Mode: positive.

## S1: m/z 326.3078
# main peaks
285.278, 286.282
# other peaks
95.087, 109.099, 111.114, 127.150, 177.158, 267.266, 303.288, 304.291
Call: Tentative composition C20H40NO2+. RT 1.0 min.
Annotated peaks: 95.087 C7H11+ | 109.099 C8H13+ | 111.114 C8H15+ | 267.266 C18H35O+ loss of C2H5NO | 285.278 C18H37O2+ loss of C2H3N

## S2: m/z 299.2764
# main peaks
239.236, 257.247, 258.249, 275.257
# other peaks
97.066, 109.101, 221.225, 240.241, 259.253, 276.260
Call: Tentative composition C18H36NO2+. What was isolated is the M+1 isotope of that ion. RT 1.3 min.

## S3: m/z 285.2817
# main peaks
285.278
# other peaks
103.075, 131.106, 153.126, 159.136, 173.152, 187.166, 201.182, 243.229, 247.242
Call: Tentative composition C18H37O2+. RT 1.3 min.
Annotated peaks: 103.075 C5H11O2+ | 131.106 C7H15O2+ | 153.126 C10H17O+ | 159.136 C9H19O2+ | 173.152 C10H21O2+ | 201.182 C12H25O2+ loss of C6H12 | 243.229 C15H31O2+ loss of C3H6 | 285.278 C18H37O2+ precursor

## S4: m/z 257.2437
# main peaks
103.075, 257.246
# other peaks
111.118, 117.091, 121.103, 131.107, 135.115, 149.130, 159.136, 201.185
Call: Tentative composition C16H33O2+. RT 1.5 min.
Annotated peaks: 103.075 C5H11O2+ | 111.118 C8H15+ | 117.091 C6H13O2+ | 131.107 C7H15O2+ | 135.115 C10H15+ | 159.136 C9H19O2+ loss of C7H14 | 201.185 C12H25O2+ loss of C4H8 | 257.246 C16H33O2+ precursor

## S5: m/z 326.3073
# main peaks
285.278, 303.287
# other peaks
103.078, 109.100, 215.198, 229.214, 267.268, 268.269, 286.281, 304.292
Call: Tentative composition C20H40NO2+. RT 1.6 min.
Annotated peaks: 109.100 C8H13+ | 267.268 C18H35O+ loss of C2H5NO | 285.278 C18H37O2+ loss of C2H3N

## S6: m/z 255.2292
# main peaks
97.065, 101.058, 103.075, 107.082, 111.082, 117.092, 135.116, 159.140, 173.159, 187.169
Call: Tentative composition C16H31O2+. A better scan would help confirm this. RT 1.7 min.

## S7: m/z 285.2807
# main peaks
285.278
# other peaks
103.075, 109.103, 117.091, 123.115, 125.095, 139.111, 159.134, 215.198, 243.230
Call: Tentative composition C18H37O2+. RT 1.7 min.
Annotated peaks: 103.075 C5H11O2+ | 117.091 C6H13O2+ | 123.115 C9H15+ | 125.095 C8H13O+ | 139.111 C9H15O+ | 215.198 C13H27O2+ loss of C5H10 | 243.230 C15H31O2+ loss of C3H6 | 285.278 C18H37O2+ precursor

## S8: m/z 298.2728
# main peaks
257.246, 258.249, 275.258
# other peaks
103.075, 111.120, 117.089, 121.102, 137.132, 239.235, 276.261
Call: Tentative composition C18H36NO2+. RT 1.9 min.
Annotated peaks: 103.075 C5H11O2+ | 117.089 C6H13O2+ | 121.102 C9H13+ | 137.132 C10H17+ | 239.235 C16H31O+ loss of C2H5NO | 257.246 C16H33O2+ loss of C2H3N

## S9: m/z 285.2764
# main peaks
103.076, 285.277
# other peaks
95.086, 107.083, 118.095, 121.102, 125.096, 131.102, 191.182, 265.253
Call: Tentative composition C18H37O2+. RT 2.1 min.

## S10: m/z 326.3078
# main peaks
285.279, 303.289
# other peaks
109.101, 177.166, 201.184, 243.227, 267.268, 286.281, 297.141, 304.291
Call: Tentative composition C20H40NO2+. RT 2.3 min.
Annotated peaks: 109.101 C8H13+ | 201.184 C12H25O2+ | 267.268 C18H35O+ loss of C2H5NO | 285.279 C18H37O2+ loss of C2H3N

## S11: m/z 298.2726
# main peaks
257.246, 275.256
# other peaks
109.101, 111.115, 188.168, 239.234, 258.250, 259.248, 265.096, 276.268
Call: Tentative composition C18H36NO2+. RT 2.5 min.
Annotated peaks: 109.101 C8H13+ | 111.115 C8H15+ | 239.234 C16H31O+ loss of C2H5NO | 257.246 C16H33O2+ loss of C2H3N

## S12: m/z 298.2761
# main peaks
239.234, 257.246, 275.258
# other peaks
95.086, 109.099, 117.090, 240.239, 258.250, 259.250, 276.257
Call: Tentative composition C18H36NO2+. A better scan would help confirm this. RT 2.6 min.
Annotated peaks: 95.086 C7H11+ | 109.099 C8H13+ | 117.090 C6H13O2+ | 239.234 C16H31O+ loss of C2H5NO | 257.246 C16H33O2+ loss of C2H3N

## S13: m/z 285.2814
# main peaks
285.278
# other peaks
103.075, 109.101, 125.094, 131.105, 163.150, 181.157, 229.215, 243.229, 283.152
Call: Tentative composition C18H37O2+. RT 2.7 min.

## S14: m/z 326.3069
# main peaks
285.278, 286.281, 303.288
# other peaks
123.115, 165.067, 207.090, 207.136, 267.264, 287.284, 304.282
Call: Tentative composition C20H40NO2+. RT 3.0 min.
Chance of each structure for C20H36O2 [M+NH4]+: 26% Sclareol, C=CC(C)(O)CCC1C(C)(O)CCC2C(C)(C)CCCC21C | 74% something else
Annotated peaks: 123.115 C9H15+ | 267.264 C18H35O+ loss of C2H5NO | 285.278 C18H37O2+ loss of C2H3N

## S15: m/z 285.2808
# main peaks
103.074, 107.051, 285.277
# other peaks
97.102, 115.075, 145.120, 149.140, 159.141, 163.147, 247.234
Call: Tentative composition C18H37O2+. RT 3.7 min.

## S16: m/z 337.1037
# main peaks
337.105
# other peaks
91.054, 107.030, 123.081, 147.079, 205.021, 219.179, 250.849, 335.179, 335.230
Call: Tentative composition C18H18NaO5+. This ion alone may not settle the call. RT 3.7 min.

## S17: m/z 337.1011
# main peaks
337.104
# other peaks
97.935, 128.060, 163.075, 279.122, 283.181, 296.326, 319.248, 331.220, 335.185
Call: Tentative composition C18H18NaO5+. This ion alone may not settle the call. RT 4.3 min.

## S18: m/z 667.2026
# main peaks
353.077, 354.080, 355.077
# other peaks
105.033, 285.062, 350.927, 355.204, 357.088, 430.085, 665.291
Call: Tentative composition C32H36NaO14+. A better scan would help confirm this. RT 5.4 min.
Annotated peaks: 105.033 C7H5O+ | 285.062 C12H13O8+

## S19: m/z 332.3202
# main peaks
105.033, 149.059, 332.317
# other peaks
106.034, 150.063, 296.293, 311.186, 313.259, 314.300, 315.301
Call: Tentative composition C19H42NO3+. RT 5.4 min.

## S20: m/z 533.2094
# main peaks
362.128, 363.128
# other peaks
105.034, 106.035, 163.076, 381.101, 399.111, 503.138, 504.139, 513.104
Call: [M+H]+ of C26H25FN8O4, probably C#CCN(Cc1cc2c(=O)[nH]c(C)nc2cc1C)c1ccc(C(=O)NC(CCc2nn[nH]n2)C(=O)O)c(F)c1. Likely class: Benzene and substituted derivatives. RT 6.1 min.
Chance of each structure for C26H25FN8O4 [M+H]+: 78% C#CCN(Cc1cc2c(=O)[nH]c(C)nc2cc1C)c1ccc(C(=O)NC(CCc2nn[nH]n2)C(=O)O)c(F)c1 | 22% something else

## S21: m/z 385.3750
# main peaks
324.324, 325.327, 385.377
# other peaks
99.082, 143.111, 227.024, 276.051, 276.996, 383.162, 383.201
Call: Tentative composition C23H49N2O2+. A better scan would help confirm this. RT 6.3 min.
Chance of each structure for C23H48N2O2 [M+H]+: 31% N,N-dimethyl-3-(octadecanoylamino)propan-1-amine oxide, CCCCCCCCCCCCCCCCCC(=O)NCCC[N+](C)(C)[O-] | 69% something else
Annotated peaks: 324.324 C21H42NO+ loss of C2H7NO | 385.377 C23H49N2O2+ precursor

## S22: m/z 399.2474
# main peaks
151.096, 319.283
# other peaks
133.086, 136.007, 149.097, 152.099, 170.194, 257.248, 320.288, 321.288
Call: Tentative composition C18H40O7P+. A better scan would help confirm this. RT 6.3 min.
Annotated peaks: 133.086 C6H13O3+ | 149.097 C10H13O+ | 151.096 C6H15O4+ | 257.248 C16H33O2+ | 319.283 C18H39O4+ loss of HPO3

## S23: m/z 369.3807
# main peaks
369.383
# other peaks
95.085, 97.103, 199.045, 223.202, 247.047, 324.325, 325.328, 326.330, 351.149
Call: [M+H]+ of C23H48N2O; probably Stearamidopropyl dimethylamine, CCCCCCCCCCCCCCCCCC(=O)NCCCN(C)C or a near isomer. Likely class: Fatty Acyls. A better scan would help confirm this. RT 6.4 min.
Chance of each structure for C23H48N2O [M+H]+: 75% Stearamidopropyl dimethylamine, CCCCCCCCCCCCCCCCCC(=O)NCCCN(C)C | 25% something else
Annotated peaks: 95.085 C7H11+ | 324.325 C21H42NO+ loss of C2H7N | 369.383 C23H49N2O+ precursor

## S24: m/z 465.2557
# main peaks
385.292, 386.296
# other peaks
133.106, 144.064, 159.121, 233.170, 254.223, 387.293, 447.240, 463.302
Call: Tentative composition C20H43NaO8P+. This ion alone may not settle the call. RT 6.4 min.
Annotated peaks: 385.292 C20H42NaO5+ loss of HPO3

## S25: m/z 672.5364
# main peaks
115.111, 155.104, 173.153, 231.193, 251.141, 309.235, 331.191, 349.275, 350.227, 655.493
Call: Tentative composition C36H75NNaO8+. This ion alone may not settle the call. RT 6.8 min.

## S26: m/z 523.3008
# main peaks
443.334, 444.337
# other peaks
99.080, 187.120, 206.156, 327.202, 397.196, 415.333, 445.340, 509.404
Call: Tentative composition C32H43O6+. A better scan would help confirm this. RT 7.0 min.

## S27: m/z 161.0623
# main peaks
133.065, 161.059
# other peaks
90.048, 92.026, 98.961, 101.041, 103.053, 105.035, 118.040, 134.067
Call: Likely formula C10H8O2 ([M+H]+, ion C10H9O2+). RT 7.2 min.
Chance of each structure for C10H8O2 [M+H]+: 26% 4-Methylcoumarin, Cc1cc(=O)oc2ccccc12 | 4% 6-methylcyclopenta[c]pyran-7-carbaldehyde, Cc1cc2ccocc-2c1C=O | 70% something else
Annotated peaks: 103.053 C8H7+ loss of C2H2O2 | 105.035 C7H5O+ loss of C3H4O | 133.065 C9H9O+ loss of CO | 161.059 C10H9O2+ precursor

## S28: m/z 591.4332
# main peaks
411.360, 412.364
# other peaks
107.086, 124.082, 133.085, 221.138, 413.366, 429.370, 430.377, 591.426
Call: Likely formula C35H58O7 ([M+H]+, ion C35H59O7+). RT 7.2 min.
Chance of each structure for C35H58O7 [M+H]+: 45% CCC(CCC(C)C1CCC2C3C(=O)C=C4CC(OC5OC(CO)C(O)C(O)C5O)CCC4(C)C3CCC12C)C(C)C | 55% something else
Annotated peaks: 107.086 C8H11+ | 411.360 C29H47O+ | 429.370 C29H49O2+ | 591.426 C35H59O7+ precursor

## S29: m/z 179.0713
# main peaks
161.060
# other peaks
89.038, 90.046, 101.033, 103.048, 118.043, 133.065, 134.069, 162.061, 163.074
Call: Tentative composition C10H11O3+. A better scan would help confirm this. RT 7.2 min.
Chance of each structure for C10H10O3 [M+H]+: 43% 4-Methoxycinnamic acid, COc1ccc(C=CC(=O)O)cc1 | 57% something else
Annotated peaks: 89.038 C7H5+ loss of C3H6O3 | 133.065 C9H9O+ loss of CH2O2 | 161.060 C10H9O2+ loss of H2O

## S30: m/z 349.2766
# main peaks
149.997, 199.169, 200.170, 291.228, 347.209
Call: Tentative composition C22H37O3+. RT 7.8 min.

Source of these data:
Source: Homo sapiens
Acquired on: maXis
Material: skin swab
Project: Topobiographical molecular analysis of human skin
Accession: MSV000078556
